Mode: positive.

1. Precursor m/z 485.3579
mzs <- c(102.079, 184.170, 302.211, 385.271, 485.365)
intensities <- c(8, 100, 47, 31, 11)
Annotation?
Best ion formula, uncertain: C26H49N2O6+. A better scan would help confirm this. It comes off at 202 s.
Annotated peaks: 184.170 = C11H22NO+

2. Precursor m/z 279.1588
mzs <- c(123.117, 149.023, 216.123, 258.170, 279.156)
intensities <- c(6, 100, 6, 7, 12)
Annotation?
Likely formula C16H22O4 ([M+H]+, ion C16H23O4+). Likely class: Benzene and substituted derivatives. A better scan would help confirm this. It comes off at 202 s.
Annotated peaks: 149.023 = C8H5O3+ | 123.117 = C9H15+
Possible structures for C16H22O4 [M+H]+ (probability): Dibutyl phthalate, CCCCOC(=O)c1ccccc1C(=O)OCCCC 30% | MEHP, CCCCC(CC)COC(=O)c1ccccc1C(=O)O 11% | Octyl hydrogen phthalate, CCCCCCCCOC(=O)c1ccccc1C(=O)O 7% | Diisobutyl phthalate, CC(C)COC(=O)c1ccccc1C(=O)OCC(C)C 6% | not listed 46%

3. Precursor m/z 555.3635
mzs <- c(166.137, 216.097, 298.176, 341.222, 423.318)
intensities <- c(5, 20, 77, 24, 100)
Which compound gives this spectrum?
Likely formula C29H50N2O8 ([M+H]+, ion C29H51N2O8+). A better scan would help confirm this. It comes off at 203 s.

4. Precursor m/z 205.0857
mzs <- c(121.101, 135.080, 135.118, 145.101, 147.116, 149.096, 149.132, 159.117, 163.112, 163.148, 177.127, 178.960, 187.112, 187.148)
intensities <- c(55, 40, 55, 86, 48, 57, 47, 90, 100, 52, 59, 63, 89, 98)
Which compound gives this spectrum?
Best ion formula, uncertain: C12H13O3+. A better scan would help confirm this. It comes off at 205 s.

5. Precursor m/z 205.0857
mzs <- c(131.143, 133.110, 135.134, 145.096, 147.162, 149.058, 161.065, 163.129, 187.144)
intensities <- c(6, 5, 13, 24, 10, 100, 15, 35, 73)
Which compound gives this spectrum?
Best ion formula, uncertain: C12H13O3+. A better scan would help confirm this. Much of the strong signal is not assigned to this ion. It comes off at 207 s.

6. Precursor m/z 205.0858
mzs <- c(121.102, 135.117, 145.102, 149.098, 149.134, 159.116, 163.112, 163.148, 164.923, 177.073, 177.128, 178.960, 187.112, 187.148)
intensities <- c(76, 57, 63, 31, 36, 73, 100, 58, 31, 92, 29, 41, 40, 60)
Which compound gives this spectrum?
Best ion formula, uncertain: C12H13O3+. A better scan would help confirm this. It comes off at 216 s.

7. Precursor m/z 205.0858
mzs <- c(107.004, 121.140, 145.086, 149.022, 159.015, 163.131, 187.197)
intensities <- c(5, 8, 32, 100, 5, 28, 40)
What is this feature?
Best ion formula, uncertain: C12H13O3+. It comes off at 216 s.
Annotated peaks: 149.022 = C8H5O3+ loss of C4H8

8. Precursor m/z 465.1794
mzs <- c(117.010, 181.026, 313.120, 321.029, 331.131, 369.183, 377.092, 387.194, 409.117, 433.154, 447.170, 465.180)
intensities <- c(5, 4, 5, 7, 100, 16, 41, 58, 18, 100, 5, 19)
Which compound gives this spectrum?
Ranked ion formulas (unconfirmed): C21H29N4O6S+ (97% of fragment height); C24H25N4O6+ (97% of fragment height). Mass differences fit CH4O to 433.154, C4H8 to 409.117. It comes off at 221 s.

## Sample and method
Organism: Homo sapiens
Mass spectrometer: LTQ Velos ETD
Method: lipidomics LC-MS/MS positive mode
Material: cerebrospinal fluid
Clinical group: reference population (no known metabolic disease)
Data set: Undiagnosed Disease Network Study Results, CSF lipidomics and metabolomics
